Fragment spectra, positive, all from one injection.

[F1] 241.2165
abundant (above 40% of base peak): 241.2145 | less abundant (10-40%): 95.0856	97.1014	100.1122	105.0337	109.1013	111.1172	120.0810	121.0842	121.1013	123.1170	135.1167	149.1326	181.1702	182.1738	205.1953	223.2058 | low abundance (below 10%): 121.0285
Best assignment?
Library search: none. No confident formula. Mass differences fit H2O to 223.2058, 2 H2O to 205.1953. By mass alone: 123.1170 C9H15+, 111.1172 C8H15+, 109.1013 C8H13+, 97.1014 C7H13+, 95.0856 C7H11+. Retention time: 19.0 min.

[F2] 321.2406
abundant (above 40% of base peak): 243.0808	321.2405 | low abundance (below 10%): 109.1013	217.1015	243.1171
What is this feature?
Ion formula probably C18H34NaO3+. The call may need more than this one scan. Retention time: 19.0 min.

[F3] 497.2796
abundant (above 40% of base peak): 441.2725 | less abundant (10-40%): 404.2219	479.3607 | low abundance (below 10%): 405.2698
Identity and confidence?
Ion formula probably C28H43NaO4P+. This ion alone may not settle the call. Retention time: 19.4 min.

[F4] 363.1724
abundant (above 40% of base peak): 251.0471 [C12H12O4P+]	307.1096 [C16H20O4P+ (loss of C4H8)] | less abundant (10-40%): 363.1718 [C20H28O4P+ precursor]
What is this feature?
Likely formula C20H27O4P ([M+H]+, ion C20H28O4P+). Class: Organic phosphoric acids and derivatives. Estimated probability 0.72. Retention time: 19.5 min.
Structure candidates for C20H27O4P [M+H]+, most likely first: bis(4-tert-butylphenyl) hydrogen phosphate, CC(C)(C)c1ccc(OP(=O)(O)Oc2ccc(C(C)(C)C)cc2)cc1, p=28%; bis(2-tert-butylphenyl) hydrogen phosphate, CC(C)(C)c1ccccc1OP(=O)(O)Oc1ccccc1C(C)(C)C, p=8%; none of these, p=64%

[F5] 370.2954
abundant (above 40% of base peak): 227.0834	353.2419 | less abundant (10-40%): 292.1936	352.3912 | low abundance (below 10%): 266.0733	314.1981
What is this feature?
Ion formula probably C21H40NO4+. A better scan would help confirm this. Much of the strong signal is not assigned to this ion. Retention time: 19.5 min.

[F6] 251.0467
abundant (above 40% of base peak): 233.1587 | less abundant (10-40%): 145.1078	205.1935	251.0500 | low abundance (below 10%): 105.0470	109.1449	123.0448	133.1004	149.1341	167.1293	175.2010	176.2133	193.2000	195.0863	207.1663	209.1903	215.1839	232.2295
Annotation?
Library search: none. No confident formula. By mass alone: 123.0448 C7H7O2+. Retention time: 19.7 min.

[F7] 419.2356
abundant (above 40% of base peak): 363.1727 [C20H28O4P+ (loss of C4H8)] | less abundant (10-40%): 265.2177	401.3931 | low abundance (below 10%): 292.1762
What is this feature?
Ion formula probably C24H36O4P+. May be an in-source fragment. Estimated probability 0.67. Retention time: 20.4 min.

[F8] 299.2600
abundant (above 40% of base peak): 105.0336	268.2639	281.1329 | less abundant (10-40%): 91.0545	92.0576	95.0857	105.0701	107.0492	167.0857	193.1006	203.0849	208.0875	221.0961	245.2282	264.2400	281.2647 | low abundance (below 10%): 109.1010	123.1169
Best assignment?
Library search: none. No confident formula. Mass differences fit 3 H2O to 245.2282. By mass alone: 123.1169 C9H15+, 95.0857 C7H11+, 91.0545 C7H7+. Possible markers: 91.0545 (benzyl or tropylium). Retention time: 20.5 min.

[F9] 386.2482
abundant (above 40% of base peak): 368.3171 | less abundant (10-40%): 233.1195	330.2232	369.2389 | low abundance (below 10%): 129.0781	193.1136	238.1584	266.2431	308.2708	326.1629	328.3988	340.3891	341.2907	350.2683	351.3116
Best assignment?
The ion is C27H32NO+. A better scan would help confirm this. Retention time: 20.8 min.

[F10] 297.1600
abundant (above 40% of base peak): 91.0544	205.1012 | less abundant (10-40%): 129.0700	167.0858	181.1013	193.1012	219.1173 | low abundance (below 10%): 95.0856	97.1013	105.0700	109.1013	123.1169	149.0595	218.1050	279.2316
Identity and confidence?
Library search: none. Formula candidates: C18H21N2O2+, score 0.68. If right, neutral C18H20N2O2, [M+H]+. Assuming C18H21N2O2+: fragment formulas: 219.1173 C17H15+, 205.1012 C16H13+, 193.1012 C15H13+, 181.1013 C14H13+, 167.0858 C13H11+, 149.0595 C9H9O2+, 129.0700 C10H9+, 123.1169 C9H15+, 109.1013 C8H13+, 105.0700 C8H9+, 97.1013 C7H13+, 95.0856 C7H11+, 91.0544 C7H7+. Retention time: 20.8 min.

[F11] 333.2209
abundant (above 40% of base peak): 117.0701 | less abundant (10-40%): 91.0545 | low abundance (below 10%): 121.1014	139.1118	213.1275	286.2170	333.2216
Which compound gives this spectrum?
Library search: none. Formula candidates: C24H29O+, score 0.87. Assuming C24H29O+: fragments: 213.1275 C15H17O+, 139.1118 C9H15O+, 121.1014 C9H13+, 117.0701 C9H9+, 91.0545 C7H7+. Retention time: 20.9 min.

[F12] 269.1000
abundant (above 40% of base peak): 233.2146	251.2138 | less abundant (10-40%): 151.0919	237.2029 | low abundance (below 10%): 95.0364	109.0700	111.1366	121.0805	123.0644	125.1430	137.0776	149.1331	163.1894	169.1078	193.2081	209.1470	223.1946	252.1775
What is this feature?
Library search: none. No confident formula. By mass alone: 169.1078 C7H13N4O+. Retention time: 21.0 min.

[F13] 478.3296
abundant (above 40% of base peak): 478.3299 [C24H49NO6P+ precursor] | less abundant (10-40%): 125.0001 [C2H6O4P+]	163.0157 [C5H8O4P+]	419.2564 [C21H40O6P+ (loss of C3H9N)] | low abundance (below 10%): 95.0857 [C7H11+]	109.1014 [C8H13+]	181.0262 [C5H10O5P+]	184.0736 [C5H15NO4P+]	239.2373 [C16H31O+]	283.2639 [C18H35O2+]
Annotation?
Likely the lipid LPC O-16:2 (C24H48NO6P, [M+H]+). Estimated probability 0.72. Retention time: 21.1 min.

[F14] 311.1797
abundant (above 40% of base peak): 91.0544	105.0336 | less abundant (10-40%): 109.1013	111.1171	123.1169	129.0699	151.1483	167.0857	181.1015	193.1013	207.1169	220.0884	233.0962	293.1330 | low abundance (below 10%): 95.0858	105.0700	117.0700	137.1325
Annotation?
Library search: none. Formula candidates: C21H24FO+, score 0.24. By mass alone: 151.1483 C11H19+, 137.1325 C10H17+, 129.0699 C10H9+, 123.1169 C9H15+, 117.0700 C9H9+, 111.1171 C8H15+, 109.1013 C8H13+, 105.0700 C8H9+, 95.0858 C7H11+, 91.0544 C7H7+. Possible markers: 91.0544 (benzyl or tropylium). Retention time: 21.5 min.

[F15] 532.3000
abundant (above 40% of base peak): 103.0391 [C4H7O3+]	391.2845 [C24H39O4+] | less abundant (10-40%): 157.0496 [C7H9O4+]	205.1952 [C15H25+]	271.2420 [C20H31+] | low abundance (below 10%): 93.0700 [C7H9+]	95.0857 [C7H11+]	107.0856 [C8H11+]	121.1012 [C9H13+]	135.1168 [C10H15+]	332.2950 [C22H38NO+]
Annotation?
Ion formula probably C26H47NO8P+. Class: Glycerophospholipids. Estimated probability 0.83. Retention time: 22.1 min.

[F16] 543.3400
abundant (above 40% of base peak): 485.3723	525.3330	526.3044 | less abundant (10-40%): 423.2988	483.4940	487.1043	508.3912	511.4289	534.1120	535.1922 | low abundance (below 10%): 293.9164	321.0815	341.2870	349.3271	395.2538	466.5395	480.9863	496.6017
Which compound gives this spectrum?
Ion formula probably C29H48N2NaO6+. Retention time: 22.3 min.

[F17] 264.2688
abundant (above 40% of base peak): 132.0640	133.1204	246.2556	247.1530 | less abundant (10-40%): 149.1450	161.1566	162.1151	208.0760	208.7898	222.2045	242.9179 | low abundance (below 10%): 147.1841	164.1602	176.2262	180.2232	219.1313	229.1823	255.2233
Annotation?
Ion formula probably C18H34N+. This ion alone may not settle the call. Retention time: 22.9 min.

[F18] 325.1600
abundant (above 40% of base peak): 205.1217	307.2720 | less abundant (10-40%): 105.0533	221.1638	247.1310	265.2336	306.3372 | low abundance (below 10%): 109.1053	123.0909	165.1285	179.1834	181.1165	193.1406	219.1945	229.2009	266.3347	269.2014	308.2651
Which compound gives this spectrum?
The ion is C24H21O+. A better scan would help confirm this. Much of the strong signal is not assigned to this ion. Retention time: 23.1 min.

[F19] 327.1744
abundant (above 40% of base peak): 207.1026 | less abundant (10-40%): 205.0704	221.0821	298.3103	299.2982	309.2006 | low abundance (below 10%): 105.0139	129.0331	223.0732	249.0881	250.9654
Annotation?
The ion is C24H23O+. A better scan would help confirm this. Much of the strong signal is not assigned to this ion. Retention time: 23.3 min.

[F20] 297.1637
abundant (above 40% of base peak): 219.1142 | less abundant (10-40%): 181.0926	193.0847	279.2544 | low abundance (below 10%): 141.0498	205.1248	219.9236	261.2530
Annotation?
The ion is C23H21+. A better scan would help confirm this. Much of the strong signal is not assigned to this ion. Retention time: 23.4 min.

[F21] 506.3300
abundant (above 40% of base peak): 365.3051 [C23H41O3+] | less abundant (10-40%): 104.1072 [C5H14NO+]	240.0998 | low abundance (below 10%): 181.0260	184.0735
Best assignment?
Ion formula probably C29H48NO4S+. Estimated probability 0.51. Retention time: 23.5 min.

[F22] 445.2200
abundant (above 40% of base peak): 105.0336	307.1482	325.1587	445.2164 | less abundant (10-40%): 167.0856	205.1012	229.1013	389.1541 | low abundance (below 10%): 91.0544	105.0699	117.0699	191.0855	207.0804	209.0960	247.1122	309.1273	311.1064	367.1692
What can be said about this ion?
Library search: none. Formula candidates: C29H33O2S+, score 0.23. By mass alone: 117.0699 C9H9+, 105.0699 C8H9+, 91.0544 C7H7+. Retention time: 23.8 min.

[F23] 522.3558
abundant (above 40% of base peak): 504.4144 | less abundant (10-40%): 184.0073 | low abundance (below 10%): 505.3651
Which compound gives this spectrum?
Ion formula probably C26H53NO7P+. Much of the strong signal is not assigned to this ion. Retention time: 24.0 min.

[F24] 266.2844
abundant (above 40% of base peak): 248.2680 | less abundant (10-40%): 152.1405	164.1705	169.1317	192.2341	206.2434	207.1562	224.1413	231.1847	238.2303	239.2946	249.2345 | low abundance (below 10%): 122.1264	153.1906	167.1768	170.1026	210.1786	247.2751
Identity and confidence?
Ion formula probably C18H36N+. Much of the strong signal is not assigned to this ion. Retention time: 24.0 min.

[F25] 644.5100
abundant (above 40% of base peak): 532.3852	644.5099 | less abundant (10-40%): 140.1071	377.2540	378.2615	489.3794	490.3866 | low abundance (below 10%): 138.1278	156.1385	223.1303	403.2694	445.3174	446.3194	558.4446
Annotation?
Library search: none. Formula candidates: C36H70NO8+, score 0.80. If right, neutral C36H69NO8, [M+H]+. Assuming C36H70NO8+: fragments: 532.3852 C28H54NO8+, 489.3794 C27H53O7+, 445.3174 C24H45O7+, 403.2694 C21H39O7+, 377.2540 C19H37O7+, 156.1385 C9H18NO+, 140.1071 C8H14NO+, 138.1278 C9H16N+. Retention time: 24.4 min.

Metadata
Source: Homo sapiens
Mass spectrometer: LTQ Orbitrap Velos
Method: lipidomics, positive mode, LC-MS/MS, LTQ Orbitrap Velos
Extract: MPLEx chloroform/methanol, lipid phase
Time: 36 h
Material: primary human airway epithelial cells
Treatment: mock infection
Data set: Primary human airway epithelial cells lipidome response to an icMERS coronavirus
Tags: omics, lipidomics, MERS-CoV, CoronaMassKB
